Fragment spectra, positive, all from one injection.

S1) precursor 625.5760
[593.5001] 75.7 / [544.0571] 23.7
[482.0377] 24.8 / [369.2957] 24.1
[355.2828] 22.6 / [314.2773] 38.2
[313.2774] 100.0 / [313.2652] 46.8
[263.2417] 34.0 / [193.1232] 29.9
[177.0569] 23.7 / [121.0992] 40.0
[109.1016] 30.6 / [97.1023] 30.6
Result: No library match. No confident formula. Retention 361 s.

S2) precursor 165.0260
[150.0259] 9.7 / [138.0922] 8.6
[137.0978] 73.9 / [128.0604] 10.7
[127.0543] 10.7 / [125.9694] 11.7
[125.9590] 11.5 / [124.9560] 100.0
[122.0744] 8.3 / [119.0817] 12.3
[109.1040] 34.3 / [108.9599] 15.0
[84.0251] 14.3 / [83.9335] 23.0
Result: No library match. No confident formula. Retention 362 s.

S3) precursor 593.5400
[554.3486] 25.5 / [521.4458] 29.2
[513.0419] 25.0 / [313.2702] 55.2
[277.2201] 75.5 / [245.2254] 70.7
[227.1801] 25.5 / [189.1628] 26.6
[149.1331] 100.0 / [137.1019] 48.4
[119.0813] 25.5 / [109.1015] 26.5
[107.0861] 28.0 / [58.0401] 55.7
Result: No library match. No confident formula. Retention 361 s.

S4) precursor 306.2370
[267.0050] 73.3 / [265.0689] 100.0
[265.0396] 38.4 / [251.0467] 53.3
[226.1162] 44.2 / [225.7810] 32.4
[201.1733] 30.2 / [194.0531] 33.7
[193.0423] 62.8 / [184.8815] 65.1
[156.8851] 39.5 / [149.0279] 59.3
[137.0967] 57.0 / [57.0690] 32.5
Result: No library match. No confident formula. Retention 361 s.

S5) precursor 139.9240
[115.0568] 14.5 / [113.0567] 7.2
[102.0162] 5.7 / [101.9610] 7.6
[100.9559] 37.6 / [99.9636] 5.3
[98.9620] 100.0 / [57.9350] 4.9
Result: Reads as inorganic or metal-containing ion. Retention 361 s.

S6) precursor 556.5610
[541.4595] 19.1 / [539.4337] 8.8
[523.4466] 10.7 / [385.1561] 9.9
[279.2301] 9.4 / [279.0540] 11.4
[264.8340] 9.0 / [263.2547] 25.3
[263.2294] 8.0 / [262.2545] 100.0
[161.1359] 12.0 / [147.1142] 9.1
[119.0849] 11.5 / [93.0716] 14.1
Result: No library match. No confident formula. Retention 366 s.

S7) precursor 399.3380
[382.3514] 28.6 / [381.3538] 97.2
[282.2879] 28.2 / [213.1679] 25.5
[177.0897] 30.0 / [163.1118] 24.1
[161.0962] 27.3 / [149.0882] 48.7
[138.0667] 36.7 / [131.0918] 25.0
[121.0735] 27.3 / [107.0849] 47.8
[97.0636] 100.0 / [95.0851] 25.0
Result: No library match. No confident formula. Retention 366 s.

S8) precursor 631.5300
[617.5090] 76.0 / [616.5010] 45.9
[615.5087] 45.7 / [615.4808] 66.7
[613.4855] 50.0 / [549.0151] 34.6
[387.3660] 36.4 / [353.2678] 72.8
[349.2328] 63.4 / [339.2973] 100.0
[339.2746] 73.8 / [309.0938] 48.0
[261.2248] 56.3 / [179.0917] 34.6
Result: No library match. No confident formula. Retention 362 s.

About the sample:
Mass spectrometer: Xevo TQ MS
Study design: Pure cultures of the hyperparasitic fungus Lecanicillium psalliotae were grown on different solid substrates (oats, brown rice, white rice, coffee) to compare their metabolite profiles. Runs include blanks and a pooled QC.
Run type: blank
Project: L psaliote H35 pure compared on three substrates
